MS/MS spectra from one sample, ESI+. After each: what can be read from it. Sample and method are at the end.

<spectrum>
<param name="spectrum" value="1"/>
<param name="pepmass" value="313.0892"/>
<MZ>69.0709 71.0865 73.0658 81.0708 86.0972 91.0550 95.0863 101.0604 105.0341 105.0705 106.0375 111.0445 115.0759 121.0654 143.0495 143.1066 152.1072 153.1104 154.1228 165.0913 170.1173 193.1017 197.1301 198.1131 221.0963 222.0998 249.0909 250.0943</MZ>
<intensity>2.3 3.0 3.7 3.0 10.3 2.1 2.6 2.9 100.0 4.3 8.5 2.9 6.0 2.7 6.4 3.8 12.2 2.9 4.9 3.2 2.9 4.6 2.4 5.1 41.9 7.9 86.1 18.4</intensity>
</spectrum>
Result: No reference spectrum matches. No confident formula. By mass alone: 115.0759 C6H11O2+, 86.0972 C5H12N+. Observed at 458 s.

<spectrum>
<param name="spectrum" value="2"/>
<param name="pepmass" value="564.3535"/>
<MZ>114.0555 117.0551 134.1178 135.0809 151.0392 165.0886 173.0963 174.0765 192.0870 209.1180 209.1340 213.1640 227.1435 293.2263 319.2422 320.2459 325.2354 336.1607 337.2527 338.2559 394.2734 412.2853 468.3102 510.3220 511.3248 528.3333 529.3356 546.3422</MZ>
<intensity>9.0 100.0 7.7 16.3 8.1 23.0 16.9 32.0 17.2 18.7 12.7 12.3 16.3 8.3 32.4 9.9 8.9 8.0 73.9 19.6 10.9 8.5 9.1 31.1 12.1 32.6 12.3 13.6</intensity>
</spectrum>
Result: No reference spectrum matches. No confident formula. Losses from the precursor: 2 H2O to 528.3333. By mass alone: 135.0809 C9H11O+, 134.1178 C6H16NO2+, 117.0551 C5H9O3+, 114.0555 C5H8NO2+. Observed at 465 s.

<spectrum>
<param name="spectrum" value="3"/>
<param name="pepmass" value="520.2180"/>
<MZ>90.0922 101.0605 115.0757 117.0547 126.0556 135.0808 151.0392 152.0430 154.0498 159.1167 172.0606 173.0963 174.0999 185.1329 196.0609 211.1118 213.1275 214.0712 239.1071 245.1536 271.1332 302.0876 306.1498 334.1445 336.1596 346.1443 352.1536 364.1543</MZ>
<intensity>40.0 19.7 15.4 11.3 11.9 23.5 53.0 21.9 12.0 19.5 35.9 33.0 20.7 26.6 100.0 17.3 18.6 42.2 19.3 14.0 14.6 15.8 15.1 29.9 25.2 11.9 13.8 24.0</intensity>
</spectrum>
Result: C26H34NO10+; most likely C26H33NO10 as [M+H]+. No structure assigned. Confidence 0.76. Observed at 460 s.
Assigned peaks: 90.0922: C4H12NO+ | 101.0605: C5H9O2+ | 115.0757: C6H11O2+ | 117.0547: C5H9O3+ | 126.0556: C6H8NO2+ | 135.0808: C9H11O+ | 151.0392: C8H7O3+ | 154.0498: C7H8NO3+ | 159.1167: C12H15+ | 172.0606: C7H10NO4+ | 173.0963: C12H13O+ | 185.1329: C14H17+ | 196.0609: C9H10NO4+ | 211.1118: C15H15O+ | 213.1275: C15H17O+ | 214.0712: C9H12NO5+ | 239.1071: C16H15O2+ | 245.1536: C16H21O2+ | 271.1332: C17H19O3+ | 302.0876: C12H16NO8+ | 306.1498: C20H20NO2+ | 336.1596: C21H22NO3+ | 352.1536: C18H24O7+• | 364.1543: C19H24O7+•

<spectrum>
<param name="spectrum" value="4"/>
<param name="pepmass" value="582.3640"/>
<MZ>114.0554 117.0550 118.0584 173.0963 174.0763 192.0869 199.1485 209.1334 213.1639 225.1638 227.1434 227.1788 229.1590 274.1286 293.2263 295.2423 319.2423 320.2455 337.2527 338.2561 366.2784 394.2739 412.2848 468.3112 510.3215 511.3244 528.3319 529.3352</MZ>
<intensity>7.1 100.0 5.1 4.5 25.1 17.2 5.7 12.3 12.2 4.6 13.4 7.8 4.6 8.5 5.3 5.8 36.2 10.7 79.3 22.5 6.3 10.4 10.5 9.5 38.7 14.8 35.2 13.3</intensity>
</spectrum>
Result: Tentative composition C31H52NO9+. Confidence 0.67. Observed at 465 s.
Assigned peaks: 114.0554: C5H8NO2+ | 117.0550: C5H9O3+ | 173.0963: C12H13O+ | 174.0763: C7H12NO4+ | 192.0869: C7H14NO5+ | 199.1485: C15H19+ | 209.1334: C16H17+ | 213.1639: C16H21+ | 225.1638: C17H21+ | 227.1434: C16H19O+ | 229.1590: C16H21O+ | 274.1286: C12H20NO6+ | 293.2263: C22H29+ | 295.2423: C22H31+ | 319.2423: C24H31+ | 394.2739: C23H38O5+• | 412.2848: C23H40O6+• | 468.3112: C29H42NO4+ | 510.3215: C31H44NO5+ loss of H8O4

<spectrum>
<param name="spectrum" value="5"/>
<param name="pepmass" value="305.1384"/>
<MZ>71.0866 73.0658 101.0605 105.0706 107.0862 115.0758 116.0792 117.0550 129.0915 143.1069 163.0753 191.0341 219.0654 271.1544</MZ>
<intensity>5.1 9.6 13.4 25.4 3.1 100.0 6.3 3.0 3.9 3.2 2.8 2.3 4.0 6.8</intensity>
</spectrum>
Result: Tentative composition C17H21O5+. Confidence 0.77. Observed at 464 s.
Assigned peaks: 71.0866: C5H11+ | 73.0658: C4H9O+ | 101.0605: C5H9O2+ | 105.0706: C8H9+ | 115.0758: C6H11O2+

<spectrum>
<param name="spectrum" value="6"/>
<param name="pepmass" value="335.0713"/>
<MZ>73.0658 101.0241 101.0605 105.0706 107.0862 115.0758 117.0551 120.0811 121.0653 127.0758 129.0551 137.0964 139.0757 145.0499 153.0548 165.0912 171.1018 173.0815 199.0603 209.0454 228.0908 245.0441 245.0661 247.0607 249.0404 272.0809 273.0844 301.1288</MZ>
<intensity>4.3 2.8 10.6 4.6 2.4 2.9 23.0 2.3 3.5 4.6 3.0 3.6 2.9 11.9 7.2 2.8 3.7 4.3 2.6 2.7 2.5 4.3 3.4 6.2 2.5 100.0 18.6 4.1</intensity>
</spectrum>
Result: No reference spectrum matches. Tentative formulas, best first: C13H20O6PS+ (82% of fragment height). By mass alone: 117.0551 C5H9O3+, 101.0605 C5H9O2+. Observed at 459 s.

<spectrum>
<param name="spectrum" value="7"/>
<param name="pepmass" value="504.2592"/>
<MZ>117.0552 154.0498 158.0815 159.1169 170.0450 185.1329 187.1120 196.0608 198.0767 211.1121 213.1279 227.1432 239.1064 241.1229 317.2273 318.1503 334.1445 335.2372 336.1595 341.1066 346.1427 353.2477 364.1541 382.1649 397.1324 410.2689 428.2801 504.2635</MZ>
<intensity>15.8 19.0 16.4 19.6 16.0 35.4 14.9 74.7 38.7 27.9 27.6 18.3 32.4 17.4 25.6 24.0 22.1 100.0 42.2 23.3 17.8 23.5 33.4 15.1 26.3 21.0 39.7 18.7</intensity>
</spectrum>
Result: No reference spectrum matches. No confident formula. By mass alone: 159.1169 C12H15+, 117.0552 C5H9O3+. Observed at 463 s.

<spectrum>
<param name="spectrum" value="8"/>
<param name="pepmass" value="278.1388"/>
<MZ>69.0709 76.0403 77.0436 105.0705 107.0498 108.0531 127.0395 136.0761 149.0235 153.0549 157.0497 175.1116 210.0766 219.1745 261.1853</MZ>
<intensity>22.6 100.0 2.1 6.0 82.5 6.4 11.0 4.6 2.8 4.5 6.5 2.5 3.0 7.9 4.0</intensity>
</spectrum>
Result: [M+H]+ of C15H19NO4; best candidate, uncertain: CC(C)=CCOc1ccc(CC(=O)NCC(=O)O)cc1. Likely class: Carboxylic acids and derivatives. Confidence 0.57. Observed at 459 s.
Assigned peaks: 69.0709: C5H9+ | 76.0403: C2H6NO2+ | 105.0705: C8H9+ | 107.0498: C7H7O+ | 127.0395: C6H7O3+ | 136.0761: C8H10NO+ | 153.0549: C8H9O3+ | 157.0497: C7H9O4+
Chance of each structure for C15H19NO4 [M+H]+: CC(C)=CCOc1ccc(CC(=O)NCC(=O)O)cc1 0.57 | not listed 0.43

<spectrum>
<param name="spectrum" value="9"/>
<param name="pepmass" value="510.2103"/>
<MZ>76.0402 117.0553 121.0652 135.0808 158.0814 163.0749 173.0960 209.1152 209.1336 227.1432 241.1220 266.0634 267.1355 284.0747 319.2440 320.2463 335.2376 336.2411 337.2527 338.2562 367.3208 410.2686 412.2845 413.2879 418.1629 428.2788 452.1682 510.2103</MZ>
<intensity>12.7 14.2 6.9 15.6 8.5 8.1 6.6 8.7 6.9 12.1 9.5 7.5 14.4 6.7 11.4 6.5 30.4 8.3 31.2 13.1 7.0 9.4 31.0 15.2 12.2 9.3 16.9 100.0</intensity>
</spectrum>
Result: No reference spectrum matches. No confident formula. By mass alone: 135.0808 C9H11O+, 121.0652 C8H9O+, 117.0553 C5H9O3+, 76.0402 C2H6NO2+. Observed at 465 s.

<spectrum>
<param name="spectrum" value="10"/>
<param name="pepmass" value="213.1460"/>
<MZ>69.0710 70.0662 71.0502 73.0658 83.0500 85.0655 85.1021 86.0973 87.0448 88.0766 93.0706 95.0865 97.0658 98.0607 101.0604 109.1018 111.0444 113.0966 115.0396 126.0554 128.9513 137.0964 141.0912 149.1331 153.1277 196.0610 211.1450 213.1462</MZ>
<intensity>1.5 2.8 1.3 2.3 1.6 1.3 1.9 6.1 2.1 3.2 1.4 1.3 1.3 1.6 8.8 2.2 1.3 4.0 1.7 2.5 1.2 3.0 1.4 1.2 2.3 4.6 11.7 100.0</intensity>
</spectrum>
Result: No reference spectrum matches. No confident formula. By mass alone: 137.0964 C9H13O+, 85.1021 C6H13+, 73.0658 C4H9O+. Observed at 462 s.

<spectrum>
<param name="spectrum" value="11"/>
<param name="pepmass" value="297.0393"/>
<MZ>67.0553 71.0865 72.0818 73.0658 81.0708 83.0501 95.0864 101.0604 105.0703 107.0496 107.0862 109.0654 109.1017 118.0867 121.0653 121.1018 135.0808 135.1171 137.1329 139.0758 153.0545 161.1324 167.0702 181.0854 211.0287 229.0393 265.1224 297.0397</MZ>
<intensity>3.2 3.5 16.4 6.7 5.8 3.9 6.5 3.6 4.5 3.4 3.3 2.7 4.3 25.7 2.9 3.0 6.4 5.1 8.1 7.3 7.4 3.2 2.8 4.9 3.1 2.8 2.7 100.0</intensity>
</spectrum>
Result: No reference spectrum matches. No confident formula. By mass alone: 118.0867 C5H12NO2+, 109.0654 C7H9O+, 107.0496 C7H7O+, 101.0604 C5H9O2+, 95.0864 C7H11+, 83.0501 C5H7O+, 81.0708 C6H9+, 73.0658 C4H9O+, 72.0818 C4H10N+, 71.0865 C5H11+. Observed at 463 s.

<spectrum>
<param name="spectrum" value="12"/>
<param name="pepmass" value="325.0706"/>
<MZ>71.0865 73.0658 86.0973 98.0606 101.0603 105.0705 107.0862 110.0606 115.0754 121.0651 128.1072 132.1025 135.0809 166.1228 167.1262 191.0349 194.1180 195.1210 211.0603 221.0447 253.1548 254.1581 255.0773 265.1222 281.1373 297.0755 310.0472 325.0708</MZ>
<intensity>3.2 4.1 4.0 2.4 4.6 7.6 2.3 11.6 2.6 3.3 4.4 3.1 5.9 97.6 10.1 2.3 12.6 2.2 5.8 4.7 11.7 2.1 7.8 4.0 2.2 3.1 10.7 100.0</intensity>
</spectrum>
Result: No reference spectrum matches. No confident formula. By mass alone: 135.0809 C9H11O+, 110.0606 C6H8NO+, 105.0705 C8H9+. Observed at 464 s.

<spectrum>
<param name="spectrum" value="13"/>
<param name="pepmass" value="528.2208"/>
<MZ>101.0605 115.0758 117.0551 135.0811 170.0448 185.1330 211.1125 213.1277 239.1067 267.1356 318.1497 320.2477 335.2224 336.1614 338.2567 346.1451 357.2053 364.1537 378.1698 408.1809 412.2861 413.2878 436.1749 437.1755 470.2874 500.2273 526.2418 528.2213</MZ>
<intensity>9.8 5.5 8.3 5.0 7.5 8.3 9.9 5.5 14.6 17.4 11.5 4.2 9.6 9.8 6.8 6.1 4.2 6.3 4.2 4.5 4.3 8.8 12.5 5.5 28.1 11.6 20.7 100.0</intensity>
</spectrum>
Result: C26H35NNaO9+; most likely C26H35NO9 as [M+Na]+. No structure assigned. This ion alone may not settle the call. Confidence 0.71. Observed at 457 s.
Assigned peaks: 101.0605: C5H9O2+ | 115.0758: C6H11O2+ | 117.0551: C5H9O3+ | 135.0811: C9H11O+ | 170.0448: C7H8NO4+ | 185.1330: C14H17+ | 211.1125: C15H15O+ | 213.1277: C15H17O+ | 239.1067: C16H15O2+ | 267.1356: C16H20NaO2+ | 335.2224: C20H31O4+ | 336.1614: C21H22NO3+ | 357.2053: C20H30NaO4+ | 364.1537: C20H23NNaO4+ | 436.1749: C23H27NNaO6+ loss of C3H8O3 | 500.2273: C25H35NNaO8+ loss of CO | 528.2213: precursor

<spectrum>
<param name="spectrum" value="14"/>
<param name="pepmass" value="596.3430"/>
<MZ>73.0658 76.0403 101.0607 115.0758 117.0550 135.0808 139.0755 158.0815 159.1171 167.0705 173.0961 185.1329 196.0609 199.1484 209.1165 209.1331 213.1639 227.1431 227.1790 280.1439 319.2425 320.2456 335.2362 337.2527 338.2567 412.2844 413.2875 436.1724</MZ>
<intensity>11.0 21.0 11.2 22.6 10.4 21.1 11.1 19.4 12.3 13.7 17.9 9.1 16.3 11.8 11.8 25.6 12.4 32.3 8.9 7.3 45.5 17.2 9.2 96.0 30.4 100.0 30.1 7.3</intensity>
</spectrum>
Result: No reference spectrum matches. No confident formula. By mass alone: 159.1171 C12H15+, 135.0808 C9H11O+, 117.0550 C5H9O3+, 115.0758 C6H11O2+, 101.0607 C5H9O2+, 76.0403 C2H6NO2+, 73.0658 C4H9O+. Observed at 457 s.

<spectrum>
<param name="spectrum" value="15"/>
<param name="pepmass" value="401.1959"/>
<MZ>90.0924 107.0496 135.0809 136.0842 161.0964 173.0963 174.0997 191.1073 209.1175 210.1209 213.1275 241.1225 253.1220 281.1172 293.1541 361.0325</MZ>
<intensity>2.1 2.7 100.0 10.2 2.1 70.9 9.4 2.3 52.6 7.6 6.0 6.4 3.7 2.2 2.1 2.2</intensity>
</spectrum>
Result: C23H29O6+; most likely C23H28O6 as [M+H]+. No structure assigned. Likely class: Benzene and substituted derivatives. Confidence 0.77. Observed at 461 s.
Assigned peaks: 135.0809: C9H11O+ | 173.0963: C12H13O+ | 209.1175: C12H17O3+ | 213.1275: C15H17O+ | 241.1225: C16H17O2+

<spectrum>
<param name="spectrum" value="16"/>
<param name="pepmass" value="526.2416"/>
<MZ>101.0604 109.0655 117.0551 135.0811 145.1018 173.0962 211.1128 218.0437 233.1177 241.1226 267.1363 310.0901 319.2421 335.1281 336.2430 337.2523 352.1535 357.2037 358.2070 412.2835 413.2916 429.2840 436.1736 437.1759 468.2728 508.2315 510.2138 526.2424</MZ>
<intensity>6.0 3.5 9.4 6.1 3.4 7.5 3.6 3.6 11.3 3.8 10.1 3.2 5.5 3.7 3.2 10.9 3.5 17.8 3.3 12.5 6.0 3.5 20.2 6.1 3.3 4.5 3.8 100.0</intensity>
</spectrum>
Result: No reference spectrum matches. Tentative formulas, best first: C24H41KNO9+ (97% of fragment height). Losses from the precursor: H2O to 508.2315. By mass alone: 145.1018 C11H13+, 135.0811 C9H11O+, 117.0551 C5H9O3+, 109.0655 C7H9O+, 101.0604 C5H9O2+. Observed at 465 s.

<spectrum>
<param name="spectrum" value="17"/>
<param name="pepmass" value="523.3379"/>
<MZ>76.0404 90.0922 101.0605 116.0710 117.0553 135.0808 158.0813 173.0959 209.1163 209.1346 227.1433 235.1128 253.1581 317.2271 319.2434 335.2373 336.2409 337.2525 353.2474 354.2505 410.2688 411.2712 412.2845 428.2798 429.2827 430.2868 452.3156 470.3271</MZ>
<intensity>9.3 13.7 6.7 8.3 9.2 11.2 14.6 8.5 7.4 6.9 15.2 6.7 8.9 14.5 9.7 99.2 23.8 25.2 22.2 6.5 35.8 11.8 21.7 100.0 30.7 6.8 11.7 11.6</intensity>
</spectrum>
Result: C28H47N2O7+; most likely C28H43NO7 as [M+NH4]+. No structure assigned. Likely class: Steroids and steroid derivatives. Confidence 0.88. Observed at 461 s.
Assigned peaks: 76.0404: C2H6NO2+ | 90.0922: C4H12NO+ | 101.0605: C5H9O2+ | 116.0710: C5H10NO2+ | 117.0553: C5H9O3+ | 135.0808: C9H11O+ | 158.0813: C7H12NO3+ | 173.0959: C12H13O+ | 227.1433: C16H19O+ | 235.1128: C17H15O+ | 410.2688: C26H36NO3+ | 412.2845: C26H38NO3+ | 428.2798: C26H38NO4+ loss of C2H9NO3 | 452.3156: C26H44O6+• | 470.3271: C26H46O7+•

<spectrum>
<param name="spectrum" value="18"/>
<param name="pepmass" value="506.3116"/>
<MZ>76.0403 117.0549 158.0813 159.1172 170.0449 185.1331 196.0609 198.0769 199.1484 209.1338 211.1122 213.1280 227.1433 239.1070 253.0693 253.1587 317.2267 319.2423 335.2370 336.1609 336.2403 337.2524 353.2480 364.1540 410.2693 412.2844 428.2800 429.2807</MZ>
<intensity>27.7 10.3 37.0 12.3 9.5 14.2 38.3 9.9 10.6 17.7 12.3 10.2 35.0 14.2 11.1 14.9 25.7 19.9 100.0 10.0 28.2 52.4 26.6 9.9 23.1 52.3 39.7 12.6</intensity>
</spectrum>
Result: C28H44NO7+; most likely C28H43NO7 as [M+H]+. No structure assigned. Likely class: Steroids and steroid derivatives. Confidence 0.83. Observed at 462 s.
Assigned peaks: 76.0403: C2H6NO2+ | 117.0549: C5H9O3+ | 158.0813: C7H12NO3+ | 159.1172: C12H15+ | 170.0449: C7H8NO4+ | 185.1331: C14H17+ | 196.0609: C9H10NO4+ | 198.0769: C9H12NO4+ | 199.1484: C15H19+ | 209.1338: C16H17+ | 211.1122: C15H15O+ | 213.1280: C15H17O+ | 227.1433: C16H19O+ | 239.1070: C16H15O2+ | 253.1587: C18H21O+ | 337.2524: C24H33O+ | 353.2480: C24H33O2+ | 410.2693: C26H36NO3+ loss of C2H8O4 | 412.2844: C26H38NO3+ loss of C2H6O4 | 428.2800: C26H38NO4+ loss of C2H6O3

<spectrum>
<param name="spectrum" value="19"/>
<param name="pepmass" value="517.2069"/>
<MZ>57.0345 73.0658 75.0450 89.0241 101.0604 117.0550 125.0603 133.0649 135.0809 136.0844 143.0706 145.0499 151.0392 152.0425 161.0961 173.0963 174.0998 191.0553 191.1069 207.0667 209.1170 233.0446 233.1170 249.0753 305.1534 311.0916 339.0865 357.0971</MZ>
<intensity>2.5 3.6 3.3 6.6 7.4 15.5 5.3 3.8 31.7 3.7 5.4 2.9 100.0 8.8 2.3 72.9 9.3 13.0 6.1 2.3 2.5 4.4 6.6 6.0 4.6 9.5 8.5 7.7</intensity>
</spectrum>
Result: C27H33O10+; most likely C27H32O10 as [M+H]+. No structure assigned. Confidence 0.77. Observed at 460 s.
Assigned peaks: 89.0241: C3H5O3+ | 101.0604: C5H9O2+ | 117.0550: C5H9O3+ | 125.0603: C7H9O2+ | 135.0809: C9H11O+ | 143.0706: C7H11O3+ | 151.0392: C8H7O3+ | 173.0963: C12H13O+ | 191.0553: C7H11O6+ | 191.1069: C12H15O2+ | 233.0446: C12H9O5+ | 305.1534: C21H21O2+ | 311.0916: C18H15O5+ | 339.0865: C19H15O6+ | 357.0971: C19H17O7+

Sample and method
Source: Fusarium fujikuroi
Mass spectrometer: Q Exactive
Material: culture extract
Medium: low-nitrogen ICI medium (6 mM NH4NO3)
Treatment: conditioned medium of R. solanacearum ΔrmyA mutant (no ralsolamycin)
Data set: Fusarium
